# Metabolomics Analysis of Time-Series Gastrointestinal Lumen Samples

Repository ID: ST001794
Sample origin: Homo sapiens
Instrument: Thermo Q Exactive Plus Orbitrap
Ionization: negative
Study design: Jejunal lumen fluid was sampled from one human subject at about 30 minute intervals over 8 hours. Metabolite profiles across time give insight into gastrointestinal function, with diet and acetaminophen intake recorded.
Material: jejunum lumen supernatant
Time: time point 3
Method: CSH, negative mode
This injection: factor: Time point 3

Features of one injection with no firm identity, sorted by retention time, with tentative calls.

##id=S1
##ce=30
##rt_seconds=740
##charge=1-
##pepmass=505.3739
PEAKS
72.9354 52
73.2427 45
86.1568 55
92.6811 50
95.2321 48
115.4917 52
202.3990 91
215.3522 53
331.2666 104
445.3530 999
Ion formula probably C27H53O8-.
Peaks: m/z 445.3530 C25H49O6- loss of C2H4O2

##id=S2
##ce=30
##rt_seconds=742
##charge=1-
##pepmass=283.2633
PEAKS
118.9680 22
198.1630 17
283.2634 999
Ion formula C18H35O2-; adduct and structure open. This scan alone may not settle the call.

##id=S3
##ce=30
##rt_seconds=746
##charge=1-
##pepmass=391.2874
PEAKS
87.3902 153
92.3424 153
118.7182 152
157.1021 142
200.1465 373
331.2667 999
Ion formula probably C21H43O4S-. This scan alone may not settle the call.
Peaks: m/z 157.1021 C12H13-; m/z 331.2667 C19H39O2S- loss of C2H4O2

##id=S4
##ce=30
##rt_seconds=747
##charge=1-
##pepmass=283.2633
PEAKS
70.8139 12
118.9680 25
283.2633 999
Ion formula C18H35O2-; adduct and structure open. This scan alone may not settle the call.

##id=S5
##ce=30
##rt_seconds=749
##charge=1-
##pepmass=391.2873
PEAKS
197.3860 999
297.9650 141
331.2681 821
Ion formula probably C21H43O4S-. This scan alone may not settle the call. Some main peaks are unassigned, so the spectrum may be mixed.

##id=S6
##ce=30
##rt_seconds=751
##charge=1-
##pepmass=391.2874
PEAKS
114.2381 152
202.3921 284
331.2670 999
Ion formula probably C21H43O4S-. This scan alone may not settle the call.
Peaks: m/z 331.2670 C19H39O2S- loss of C2H4O2

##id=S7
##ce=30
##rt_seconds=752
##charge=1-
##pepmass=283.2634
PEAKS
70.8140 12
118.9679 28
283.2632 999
Ion formula C18H35O2-; adduct and structure open. This scan alone may not settle the call.

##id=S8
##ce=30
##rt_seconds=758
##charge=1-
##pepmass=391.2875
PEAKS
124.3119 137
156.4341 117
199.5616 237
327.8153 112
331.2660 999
Ion formula probably C21H43O4S-. This scan alone may not settle the call.
Peaks: m/z 331.2660 C19H39O2S- loss of C2H4O2

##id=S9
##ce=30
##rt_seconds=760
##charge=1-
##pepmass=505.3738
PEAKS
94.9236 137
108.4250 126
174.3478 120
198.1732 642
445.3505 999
Ion formula probably C27H53O8-. Some main peaks are unassigned, so the spectrum may be mixed.

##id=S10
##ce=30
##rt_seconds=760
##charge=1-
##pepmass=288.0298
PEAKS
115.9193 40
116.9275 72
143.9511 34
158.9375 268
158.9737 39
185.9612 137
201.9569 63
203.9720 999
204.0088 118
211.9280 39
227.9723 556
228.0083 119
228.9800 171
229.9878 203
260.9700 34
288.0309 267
Reads as inorganic or metal-containing ion.

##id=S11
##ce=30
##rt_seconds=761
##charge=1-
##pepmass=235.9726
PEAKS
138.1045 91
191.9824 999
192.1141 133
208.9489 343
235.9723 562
Reads as inorganic or metal-containing ion.

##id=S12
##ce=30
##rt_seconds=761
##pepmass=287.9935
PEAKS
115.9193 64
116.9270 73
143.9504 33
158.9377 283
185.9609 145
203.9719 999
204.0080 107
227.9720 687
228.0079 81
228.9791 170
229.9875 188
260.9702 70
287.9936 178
Reads as inorganic or metal-containing ion.

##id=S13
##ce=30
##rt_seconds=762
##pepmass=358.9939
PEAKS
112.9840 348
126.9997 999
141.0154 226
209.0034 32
Probably not a sample metabolite as such: salt cluster ion, C8H9O8F3Na3-.

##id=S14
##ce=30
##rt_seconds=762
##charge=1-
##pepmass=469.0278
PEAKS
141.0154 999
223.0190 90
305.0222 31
Probably not a sample metabolite as such: salt cluster ion, C12H18O12Na5-.

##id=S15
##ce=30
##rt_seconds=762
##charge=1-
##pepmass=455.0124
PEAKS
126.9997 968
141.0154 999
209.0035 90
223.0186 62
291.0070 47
Probably not a sample metabolite as such: magnesium adduct ion, MgC16H15O12S-.

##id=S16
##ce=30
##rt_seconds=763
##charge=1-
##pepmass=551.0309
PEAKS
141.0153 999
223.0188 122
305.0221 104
Probably not a sample metabolite as such: salt cluster ion, C14H21O14Na6-.

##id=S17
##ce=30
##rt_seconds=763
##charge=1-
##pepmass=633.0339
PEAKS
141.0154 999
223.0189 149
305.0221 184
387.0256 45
Probably not a sample metabolite as such: salt cluster ion, C16H24O16Na7-.

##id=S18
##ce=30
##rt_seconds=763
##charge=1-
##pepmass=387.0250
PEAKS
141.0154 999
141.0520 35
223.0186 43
Probably not a sample metabolite as such: salt cluster ion, C10H15O10Na4-.

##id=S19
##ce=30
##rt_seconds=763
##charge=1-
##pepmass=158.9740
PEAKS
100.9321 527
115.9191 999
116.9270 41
Reads as inorganic or metal-containing ion.
